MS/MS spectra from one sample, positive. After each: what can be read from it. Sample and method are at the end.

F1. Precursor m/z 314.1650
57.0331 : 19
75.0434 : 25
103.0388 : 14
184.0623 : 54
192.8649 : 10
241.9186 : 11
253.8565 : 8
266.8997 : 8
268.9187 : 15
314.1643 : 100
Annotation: Tentative composition C12H28NO6S+. Observed at 6.4 min.

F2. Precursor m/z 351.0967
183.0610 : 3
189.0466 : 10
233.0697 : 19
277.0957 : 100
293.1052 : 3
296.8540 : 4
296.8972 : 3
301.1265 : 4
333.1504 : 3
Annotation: Neutral losses: C2H2O3 to 277.0957. Formula candidates: C12H20N2O8P+, score 0.28. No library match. Observed at 6.6 min.

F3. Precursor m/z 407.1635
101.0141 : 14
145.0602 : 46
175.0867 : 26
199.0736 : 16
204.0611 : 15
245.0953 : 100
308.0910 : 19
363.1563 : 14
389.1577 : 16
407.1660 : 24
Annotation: Formula: undetermined. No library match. Observed at 6.8 min.

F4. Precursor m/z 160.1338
51.9394 : 12
55.0540 : 30 = C4H7+
74.9292 : 5
97.1013 : 25 = C7H13+ (loss of CH5NO2)
97.9468 : 10
99.9371 : 7
114.1283 : 100 = C7H16N+ (loss of CH2O2)
118.9215 : 4
127.9683 : 5
131.0054 : 5
Annotation: The ion is C8H18NO2+. Class: Carboxylic acids and derivatives. This scan alone may not settle the call. Confidence 0.97. Observed at 8.0 min.

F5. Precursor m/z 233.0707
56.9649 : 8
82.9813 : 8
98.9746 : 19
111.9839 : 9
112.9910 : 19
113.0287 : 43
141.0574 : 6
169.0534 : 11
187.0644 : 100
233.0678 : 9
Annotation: Reads as calcium adduct ion (CaC8H17O5+). Confidence 0.60. Observed at 8.1 min.

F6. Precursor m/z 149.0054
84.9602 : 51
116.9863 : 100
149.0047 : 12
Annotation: Reads as inorganic or metal-containing ion. Confidence 0.80. Observed at 8.2 min.

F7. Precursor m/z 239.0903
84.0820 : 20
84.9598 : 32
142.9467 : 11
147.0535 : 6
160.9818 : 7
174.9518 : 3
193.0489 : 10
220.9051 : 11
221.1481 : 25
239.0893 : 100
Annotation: Neutral losses: C2H6O to 193.0489. Formula: undetermined. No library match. Observed at 8.3 min.

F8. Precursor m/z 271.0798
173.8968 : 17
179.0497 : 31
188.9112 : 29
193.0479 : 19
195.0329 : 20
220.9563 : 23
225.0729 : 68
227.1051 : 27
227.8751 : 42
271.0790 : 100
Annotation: Neutral losses: CH2O2 to 225.0729. Formula: undetermined. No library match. Observed at 8.7 min.

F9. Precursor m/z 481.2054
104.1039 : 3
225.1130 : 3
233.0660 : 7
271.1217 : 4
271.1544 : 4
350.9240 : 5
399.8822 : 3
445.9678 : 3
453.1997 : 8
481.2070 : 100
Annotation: Tentative composition C19H38KO11+. Another ion of the same compound would help confirm this. Observed at 8.7 min.

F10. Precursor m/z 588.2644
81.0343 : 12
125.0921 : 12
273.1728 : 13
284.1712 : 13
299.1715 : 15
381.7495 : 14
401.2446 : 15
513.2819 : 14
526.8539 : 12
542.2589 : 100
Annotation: Neutral losses: CH2O2 to 542.2589. Formula: undetermined. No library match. Observed at 8.8 min.

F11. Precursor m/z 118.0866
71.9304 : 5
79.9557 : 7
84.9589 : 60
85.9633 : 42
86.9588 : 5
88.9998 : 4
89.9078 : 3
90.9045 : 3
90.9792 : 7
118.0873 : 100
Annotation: Reads as inorganic or metal-containing ion. Confidence 0.80. Observed at 8.9 min.

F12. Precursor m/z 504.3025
73.0290 : 69 = C3H5O2+
89.0612 : 76
133.0859 : 100 = C6H13O3+
161.0789 : 12
177.1122 : 26 = C8H17O4+
205.1058 : 13
249.1309 : 10
405.1312 : 11
459.2821 : 11 = C20H43O11+ (loss of CH3NO)
487.2791 : 9 = C21H43O12+ (loss of NH3)
Annotation: Ion C21H46NO12+, likely [M+NH4]+ of C21H42O12; structure open. Class: Carboxylic acids and derivatives. Confidence 0.90. Observed at 9.1 min.

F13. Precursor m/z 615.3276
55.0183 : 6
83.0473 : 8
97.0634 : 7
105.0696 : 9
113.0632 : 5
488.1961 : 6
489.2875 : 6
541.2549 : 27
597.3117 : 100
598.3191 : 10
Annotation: Formula: undetermined. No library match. Observed at 9.5 min.

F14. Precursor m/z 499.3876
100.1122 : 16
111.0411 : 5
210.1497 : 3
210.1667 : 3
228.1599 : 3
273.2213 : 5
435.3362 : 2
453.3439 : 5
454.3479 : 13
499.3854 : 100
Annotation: Neutral losses: C2H6O to 453.3439. Formula: undetermined. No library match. Observed at 9.7 min.

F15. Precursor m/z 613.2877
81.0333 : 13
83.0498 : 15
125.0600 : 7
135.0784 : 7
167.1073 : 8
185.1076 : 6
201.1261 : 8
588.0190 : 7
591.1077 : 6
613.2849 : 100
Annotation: Tentative composition C30H45O13+. Observed at 9.7 min.

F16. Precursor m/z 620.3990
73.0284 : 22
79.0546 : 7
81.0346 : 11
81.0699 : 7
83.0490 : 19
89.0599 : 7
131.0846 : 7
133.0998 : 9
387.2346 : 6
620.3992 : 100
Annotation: Formula candidates: C38H54NO6+, score 0.14. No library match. Observed at 9.9 min.

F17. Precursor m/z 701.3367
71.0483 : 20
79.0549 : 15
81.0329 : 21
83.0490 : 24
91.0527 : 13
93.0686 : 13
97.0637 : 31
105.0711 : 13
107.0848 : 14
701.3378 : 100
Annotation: Formula candidates: C36H54NaO10S+, score 0.09. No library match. Observed at 10.2 min.

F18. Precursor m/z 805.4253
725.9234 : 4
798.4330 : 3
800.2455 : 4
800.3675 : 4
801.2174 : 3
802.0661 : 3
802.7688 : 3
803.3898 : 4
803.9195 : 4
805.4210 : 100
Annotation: Tentative composition C34H70KO18+. Another ion of the same compound would help confirm this. Observed at 10.3 min.

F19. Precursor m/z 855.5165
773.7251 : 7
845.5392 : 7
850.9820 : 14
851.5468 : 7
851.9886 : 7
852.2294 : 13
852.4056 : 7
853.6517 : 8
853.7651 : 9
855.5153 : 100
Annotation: Tentative composition C38H79O20+. Another ion of the same compound would help confirm this. Observed at 10.7 min.

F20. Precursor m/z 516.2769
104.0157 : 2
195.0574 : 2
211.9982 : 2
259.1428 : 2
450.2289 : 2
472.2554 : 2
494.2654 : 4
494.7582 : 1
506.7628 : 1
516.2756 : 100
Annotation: Formula: undetermined. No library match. Observed at 11.0 min.

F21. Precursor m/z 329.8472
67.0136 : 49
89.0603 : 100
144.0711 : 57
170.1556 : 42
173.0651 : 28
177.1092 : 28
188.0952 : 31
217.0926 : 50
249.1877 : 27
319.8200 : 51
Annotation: Formula: undetermined. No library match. Observed at 11.0 min.

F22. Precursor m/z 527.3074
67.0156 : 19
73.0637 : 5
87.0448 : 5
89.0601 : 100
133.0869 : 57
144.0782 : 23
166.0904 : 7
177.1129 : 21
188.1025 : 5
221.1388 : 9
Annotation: Formula: undetermined. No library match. Observed at 11.2 min.

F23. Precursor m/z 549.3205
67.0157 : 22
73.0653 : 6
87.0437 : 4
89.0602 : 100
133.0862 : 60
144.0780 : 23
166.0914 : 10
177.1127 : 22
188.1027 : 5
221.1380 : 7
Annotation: Formula: undetermined. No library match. Observed at 11.3 min.

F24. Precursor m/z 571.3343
67.0158 : 22
87.0442 : 5 = C4H7O2+
89.0604 : 100 = C4H9O2+
133.0866 : 48 = C6H13O3+
144.0773 : 21
166.0910 : 9
177.1128 : 25 = C8H17O4+
188.1043 : 5
221.1390 : 7 = C10H21O5+
571.3265 : 5
Annotation: Tentative composition C26H51O13+. This spectrum alone may not be enough to confirm it. Confidence 0.53. Observed at 11.4 min.

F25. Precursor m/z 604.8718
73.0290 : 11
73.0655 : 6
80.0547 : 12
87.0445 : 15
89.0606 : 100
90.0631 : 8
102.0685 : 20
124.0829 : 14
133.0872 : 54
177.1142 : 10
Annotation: Formula: undetermined. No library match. Observed at 11.7 min.

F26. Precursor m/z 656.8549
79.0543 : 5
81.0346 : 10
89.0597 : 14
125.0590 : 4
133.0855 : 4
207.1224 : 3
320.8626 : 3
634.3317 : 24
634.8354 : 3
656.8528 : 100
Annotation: Formula: undetermined. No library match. Observed at 11.8 min.

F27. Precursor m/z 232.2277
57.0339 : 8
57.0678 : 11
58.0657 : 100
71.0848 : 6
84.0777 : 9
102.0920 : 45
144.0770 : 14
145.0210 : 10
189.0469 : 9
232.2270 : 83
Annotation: Formula candidates: C13H30NO2+, score 0.56. If C13H30NO2+: peaks explained: 102.0920 C5H12NO+, 71.0848 C5H11+, 58.0657 C3H8N+, 57.0339 C3H5O+. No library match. Observed at 11.9 min.

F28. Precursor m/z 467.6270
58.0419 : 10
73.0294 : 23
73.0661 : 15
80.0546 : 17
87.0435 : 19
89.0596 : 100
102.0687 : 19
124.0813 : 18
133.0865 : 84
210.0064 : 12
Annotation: Formula: undetermined. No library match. Observed at 12.1 min.

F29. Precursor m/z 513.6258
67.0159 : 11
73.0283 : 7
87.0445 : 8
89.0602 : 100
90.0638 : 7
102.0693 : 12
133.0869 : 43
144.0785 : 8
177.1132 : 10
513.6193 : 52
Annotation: Formula: undetermined. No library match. Observed at 12.2 min.

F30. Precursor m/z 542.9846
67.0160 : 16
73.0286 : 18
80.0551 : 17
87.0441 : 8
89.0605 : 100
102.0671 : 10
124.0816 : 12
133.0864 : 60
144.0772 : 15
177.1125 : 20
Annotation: Formula: undetermined. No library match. Observed at 12.3 min.

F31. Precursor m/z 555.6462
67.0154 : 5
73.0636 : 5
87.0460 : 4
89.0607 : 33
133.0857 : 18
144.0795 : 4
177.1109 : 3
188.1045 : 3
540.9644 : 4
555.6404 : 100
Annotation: Formula: undetermined. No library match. Observed at 12.4 min.

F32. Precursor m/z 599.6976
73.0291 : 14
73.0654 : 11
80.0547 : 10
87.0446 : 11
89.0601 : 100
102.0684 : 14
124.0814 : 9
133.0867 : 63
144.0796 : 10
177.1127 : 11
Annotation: Formula: undetermined. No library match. Observed at 12.6 min.

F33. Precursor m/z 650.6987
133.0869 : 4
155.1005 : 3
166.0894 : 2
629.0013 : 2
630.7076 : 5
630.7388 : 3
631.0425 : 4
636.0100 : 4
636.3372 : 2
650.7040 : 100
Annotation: Formula: undetermined. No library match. Observed at 12.8 min.

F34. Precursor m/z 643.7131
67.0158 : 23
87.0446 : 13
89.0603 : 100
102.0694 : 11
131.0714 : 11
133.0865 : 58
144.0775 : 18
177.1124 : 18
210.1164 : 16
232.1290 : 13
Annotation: Formula: undetermined. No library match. Observed at 12.8 min.

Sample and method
Organism or sample type: Mus musculus
Mass spectrometer: 6545 Q-TOF LC/MS
Preparation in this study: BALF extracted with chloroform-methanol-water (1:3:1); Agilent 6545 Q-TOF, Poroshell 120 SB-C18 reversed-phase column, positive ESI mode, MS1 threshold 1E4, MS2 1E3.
Run details: extract: chloroform-methanol-water (1:3:1); latitude and longitude as deposited: 40.00 N, 83.02 W; health: healthy; treatment: no ARDS, untreated; material: bronchoalveolar lavage fluid
Data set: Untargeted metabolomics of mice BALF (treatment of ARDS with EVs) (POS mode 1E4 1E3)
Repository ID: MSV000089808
